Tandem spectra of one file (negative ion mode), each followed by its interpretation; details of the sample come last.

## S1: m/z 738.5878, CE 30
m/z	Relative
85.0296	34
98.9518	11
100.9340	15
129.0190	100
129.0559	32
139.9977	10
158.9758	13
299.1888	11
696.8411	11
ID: No formula scored well. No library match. Eluted at 16.6 min.

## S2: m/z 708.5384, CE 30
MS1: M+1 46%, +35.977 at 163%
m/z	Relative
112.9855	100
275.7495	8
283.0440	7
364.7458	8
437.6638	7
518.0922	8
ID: A weak lead: Cer 37:1;O3, C37H73NO4, [M+CF3COO]-. Another ion of the same compound would help confirm this. (p = 0.63). Eluted at 15.9 min.
Assigned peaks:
112.9855 C2F3O2-
283.0440 C10H10F3O6-

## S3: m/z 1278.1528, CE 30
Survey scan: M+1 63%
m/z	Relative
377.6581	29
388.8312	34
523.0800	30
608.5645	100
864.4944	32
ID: Best ion formula, uncertain: C78H153N2O10-. Another ion of the same compound would help confirm this. Some main peaks are unassigned, so the spectrum may be mixed. Eluted at 16.6 min.

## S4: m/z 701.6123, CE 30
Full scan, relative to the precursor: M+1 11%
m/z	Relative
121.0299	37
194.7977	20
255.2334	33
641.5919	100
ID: Best ion formula, uncertain: C41H82NO7-. What was isolated is the M+1 isotope of that ion. Eluted at 16.5 min.

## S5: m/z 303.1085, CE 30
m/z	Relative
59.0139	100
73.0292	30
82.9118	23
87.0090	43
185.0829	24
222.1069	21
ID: Ion formula C13H19O8-; adduct and structure open. A better scan would help confirm this. (p = 0.97) The spectrum may be mixed. Eluted at 16.0 min.
Assigned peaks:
59.0139 C2H3O2-
73.0292 C3H5O2-
87.0090 C3H3O3-
185.0829 C9H13O4-

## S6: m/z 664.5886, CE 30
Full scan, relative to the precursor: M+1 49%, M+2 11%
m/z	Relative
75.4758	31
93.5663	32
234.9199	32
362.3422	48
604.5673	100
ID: Ion formula C41H78NO5-; adduct and structure open. Class: Sphingolipids. (p = 0.94). Eluted at 16.5 min.
Assigned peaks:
362.3422 C24H44NO-
604.5673 C39H74NO3- loss of C2H4O2

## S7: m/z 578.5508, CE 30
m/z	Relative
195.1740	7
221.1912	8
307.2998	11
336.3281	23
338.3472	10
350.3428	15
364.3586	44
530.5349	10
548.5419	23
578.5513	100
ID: Ion C37H72NO3-, likely [M-H]- of C37H73NO3; structure open. Class: Sphingolipids. (p = 0.96). Eluted at 16.6 min.
Assigned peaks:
221.1912 C15H25O-
307.2998 C21H39O-
336.3281 C22H42NO-
350.3428 C23H44NO-
364.3586 C24H46NO-
548.5419 C36H70NO2- loss of CH2O
578.5513 C37H72NO3- precursor

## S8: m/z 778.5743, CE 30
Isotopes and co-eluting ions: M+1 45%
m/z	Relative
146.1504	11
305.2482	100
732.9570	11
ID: Likely the lipid PE O-40:5 (C45H82NO7P, [M-H]-). (p = 0.72). Eluted at 15.9 min.
Assigned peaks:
305.2482 C20H33O2-

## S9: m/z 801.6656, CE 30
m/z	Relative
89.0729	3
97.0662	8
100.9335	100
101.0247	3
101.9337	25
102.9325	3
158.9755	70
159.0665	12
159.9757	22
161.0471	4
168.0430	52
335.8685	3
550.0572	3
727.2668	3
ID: No formula scored well. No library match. The spectrum may be mixed. Eluted at 16.7 min.

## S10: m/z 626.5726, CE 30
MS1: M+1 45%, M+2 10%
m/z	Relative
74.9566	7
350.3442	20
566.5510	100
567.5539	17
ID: Likely the lipid Cer 36:0;O2 (C36H73NO3, [M+CH3COO]-). (p = 0.81). Eluted at 16.4 min.
Assigned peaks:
566.5510 C36H72NO3- loss of C2H4O2

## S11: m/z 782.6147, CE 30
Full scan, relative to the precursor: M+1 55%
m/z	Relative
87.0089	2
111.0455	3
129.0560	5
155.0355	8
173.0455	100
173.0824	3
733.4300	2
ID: No formula scored well. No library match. Eluted at 16.6 min.

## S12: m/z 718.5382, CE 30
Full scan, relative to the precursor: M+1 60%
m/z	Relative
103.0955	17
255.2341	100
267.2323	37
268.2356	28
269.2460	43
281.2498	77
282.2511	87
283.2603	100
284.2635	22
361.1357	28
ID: Ion formula C39H77NO8P-; adduct and structure open. Eluted at 15.9 min.

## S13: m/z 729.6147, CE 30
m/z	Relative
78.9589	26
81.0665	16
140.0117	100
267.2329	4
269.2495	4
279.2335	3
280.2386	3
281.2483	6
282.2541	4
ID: Candidate ion formulas, none certain: C43H86O6P- (73% of fragment height). If C43H86O6P-: assigned ions: 281.2483 C18H33O2-, 269.2495 C17H33O2-, 267.2329 C17H31O2-, 78.9589 O3P-. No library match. The spectrum may be mixed. Eluted at 16.3 min.

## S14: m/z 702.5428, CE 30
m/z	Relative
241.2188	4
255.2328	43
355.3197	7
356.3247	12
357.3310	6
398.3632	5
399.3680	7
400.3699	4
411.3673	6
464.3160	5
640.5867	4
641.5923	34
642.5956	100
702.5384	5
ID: Ion formula C39H77NO7P-; adduct and structure open. A better scan would help confirm this. Some main peaks are unassigned, so the spectrum may be mixed. The spectrum may be mixed. Eluted at 16.6 min.

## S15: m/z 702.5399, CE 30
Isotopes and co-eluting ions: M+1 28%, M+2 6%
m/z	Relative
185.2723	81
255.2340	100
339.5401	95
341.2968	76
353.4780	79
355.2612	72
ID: Best ion formula, uncertain: C43H73O7-. What was isolated is the M+1 isotope of that ion. Eluted at 16.2 min.

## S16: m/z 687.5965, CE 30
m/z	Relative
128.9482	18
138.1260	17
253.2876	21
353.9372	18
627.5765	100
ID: Ion formula C40H80NO7-; adduct and structure open. What was isolated is the M+1 isotope of that ion. The spectrum may be mixed. Eluted at 16.2 min.

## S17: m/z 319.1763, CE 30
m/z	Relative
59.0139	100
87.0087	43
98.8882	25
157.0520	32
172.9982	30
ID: Best ion formula, uncertain: C15H27O7-. (p = 0.85) The spectrum may be mixed. Eluted at 16.1 min.
Assigned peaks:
59.0139 C2H3O2-
87.0087 C3H3O3-

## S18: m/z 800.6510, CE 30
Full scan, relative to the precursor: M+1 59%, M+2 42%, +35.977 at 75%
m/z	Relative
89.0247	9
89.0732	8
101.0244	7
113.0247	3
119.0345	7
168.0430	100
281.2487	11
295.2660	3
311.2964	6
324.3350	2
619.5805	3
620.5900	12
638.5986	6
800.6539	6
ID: Precursor loses C6H12O6 to 620.5900. No formula scored well. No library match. Eluted at 16.8 min.

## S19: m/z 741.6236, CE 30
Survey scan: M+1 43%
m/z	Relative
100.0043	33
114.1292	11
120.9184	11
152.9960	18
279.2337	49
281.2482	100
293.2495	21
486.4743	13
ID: No formula scored well. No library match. Eluted at 16.7 min.

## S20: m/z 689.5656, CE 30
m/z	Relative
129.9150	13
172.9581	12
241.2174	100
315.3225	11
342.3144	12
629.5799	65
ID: Candidate ion formulas, none certain: C42H77N2O3S- (67% of fragment height). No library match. The spectrum may be mixed. Eluted at 15.9 min.

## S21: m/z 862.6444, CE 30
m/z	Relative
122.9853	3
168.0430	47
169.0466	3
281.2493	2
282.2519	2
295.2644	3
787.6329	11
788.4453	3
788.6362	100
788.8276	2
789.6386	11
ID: Best ion formula, uncertain: C47H91NO10P-. What was isolated is the M+2 isotope of that ion. The spectrum may be mixed. Eluted at 16.3 min.

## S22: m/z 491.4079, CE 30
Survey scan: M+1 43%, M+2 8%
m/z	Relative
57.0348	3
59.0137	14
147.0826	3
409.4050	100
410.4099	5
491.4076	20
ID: No formula scored well. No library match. Eluted at 16.4 min.

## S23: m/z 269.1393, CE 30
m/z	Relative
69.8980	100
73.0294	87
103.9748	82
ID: Best ion formula, uncertain: C14H21O5-. A better scan would help confirm this. (p = 0.83) The spectrum may be mixed. Eluted at 16.7 min.
Assigned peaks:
73.0294 C3H5O2-

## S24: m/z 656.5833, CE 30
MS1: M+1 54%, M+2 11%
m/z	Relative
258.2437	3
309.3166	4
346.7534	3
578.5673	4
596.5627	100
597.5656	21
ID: A weak lead: Cer 38:0;O3, C38H77NO4, [M+HCOO]-. (p = 0.65). Eluted at 16.5 min.
Assigned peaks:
596.5627 C37H74NO4- loss of C2H4O2

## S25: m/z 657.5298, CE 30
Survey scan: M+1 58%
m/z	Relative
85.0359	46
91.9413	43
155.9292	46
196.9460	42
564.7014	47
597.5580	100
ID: Likely inorganic or metal-containing ion. (p = 0.65). Eluted at 15.9 min.

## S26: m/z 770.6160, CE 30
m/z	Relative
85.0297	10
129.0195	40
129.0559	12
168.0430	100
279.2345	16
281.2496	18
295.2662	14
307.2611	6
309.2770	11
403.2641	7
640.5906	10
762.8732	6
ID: No formula scored well. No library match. The spectrum may be mixed. Eluted at 16.7 min.

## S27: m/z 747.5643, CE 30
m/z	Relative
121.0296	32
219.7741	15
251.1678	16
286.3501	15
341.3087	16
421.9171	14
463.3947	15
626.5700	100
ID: Best ion formula, uncertain: C40H80N2O8P-. Eluted at 16.0 min.

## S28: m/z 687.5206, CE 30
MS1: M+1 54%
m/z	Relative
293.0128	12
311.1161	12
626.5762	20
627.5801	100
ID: Likely inorganic or metal-containing ion. (p = 0.65). Eluted at 16.2 min.

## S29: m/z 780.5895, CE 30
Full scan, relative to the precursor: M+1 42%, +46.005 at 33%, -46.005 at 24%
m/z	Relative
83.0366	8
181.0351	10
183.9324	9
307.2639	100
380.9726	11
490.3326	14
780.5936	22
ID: Best ion formula, uncertain: C45H83NO7P-. (p = 0.57). Eluted at 16.8 min.
Assigned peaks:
307.2639 C20H35O2-
780.5936 C45H83NO7P- precursor

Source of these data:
Organism: Caenorhabditis elegans
Acquired on: Thermo Orbitrap ID-X Tribrid
Genotype: wild type
Medium: NGM plates with OP50, 51 mM NaCl
Method: negative mode lipidomics, C18
Material: whole worms (day 1 adults)
Time: day 1 adult
Sample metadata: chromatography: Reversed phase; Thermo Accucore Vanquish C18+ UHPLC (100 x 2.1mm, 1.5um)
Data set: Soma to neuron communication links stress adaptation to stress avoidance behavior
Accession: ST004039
